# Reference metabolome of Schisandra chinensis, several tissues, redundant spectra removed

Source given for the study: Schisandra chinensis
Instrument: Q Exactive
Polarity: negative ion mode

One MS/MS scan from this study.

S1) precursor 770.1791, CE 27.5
    [61.9884,100]
    [243.0295,25] C13H7O5-
    [255.0305,5]
    [257.0450,6]
    [270.0177,7]
    [271.0248,27]
    [285.0407,12] C15H9O6-
    [286.0465,5]
    [299.0200,24]
    [300.0269,10]
    [314.0435,37] C16H10O7-•
    [315.0505,22]
    [707.1833,70]
    [708.1866,15]
Best ion formula, uncertain: C32H36NO21-. Confidence 0.56.
